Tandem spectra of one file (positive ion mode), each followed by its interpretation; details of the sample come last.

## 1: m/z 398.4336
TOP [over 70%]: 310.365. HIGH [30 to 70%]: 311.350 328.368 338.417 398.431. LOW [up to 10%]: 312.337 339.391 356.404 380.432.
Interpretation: Composition C26H56NO+; not identified further. This scan alone may not settle the call. Some main peaks are unassigned, so the spectrum may be mixed. Retention 4001 s.

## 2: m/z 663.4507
TOP [over 70%]: 495.264 [C30H40O4P+] 551.327 [C34H48O4P+]. HIGH [30 to 70%]: 607.388 [C38H56O4P+]. MID [10 to 30%]: 439.203 [C26H32O4P+]. LOW [up to 10%]: 97.101 [C7H13+] 109.100 [C8H13+] 123.116 [C9H15+].
Interpretation: [M+H]+ of C42H63O4P, probably Tris(2,4-di-tert-butylphenyl)phosphate, CC(C)(C)c1ccc(OP(=O)(Oc2ccc(C(C)(C)C)cc2C(C)(C)C)Oc2ccc(C(C)(C)C)cc2C(C)(C)C)c(C(C)(C)C)c1. Class: Organic phosphoric acids and derivatives. Retention 4004 s.
Candidates for C42H63O4P [M+H]+, with the chance of each: 0.79 Tris(2,4-di-tert-butylphenyl)phosphate, CC(C)(C)c1ccc(OP(=O)(Oc2ccc(C(C)(C)C)cc2C(C)(C)C)Oc2ccc(C(C)(C)C)cc2C(C)(C)C)c(C(C)(C)C)c1 | 0.04 tris(3,5-ditert-butylphenyl) phosphate, CC(C)(C)c1cc(OP(=O)(Oc2cc(C(C)(C)C)cc(C(C)(C)C)c2)Oc2cc(C(C)(C)C)cc(C(C)(C)C)c2)cc(C(C)(C)C)c1 | 0.17 none of these

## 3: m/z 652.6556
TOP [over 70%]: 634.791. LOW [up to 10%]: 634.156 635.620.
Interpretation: Composition C42H86NO3+; not identified further. This scan alone may not settle the call. Some main peaks are unassigned, so the spectrum may be mixed. Retention 3994 s.

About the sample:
Species: Homo sapiens
MS platform: LTQ Orbitrap Velos
This injection: time: 36 h; method: lipidomics LC-MS/MS positive mode, HSS T3 column, LTQ Orbitrap Velos; treatment: mock infection; material: primary human airway epithelial cells
Project: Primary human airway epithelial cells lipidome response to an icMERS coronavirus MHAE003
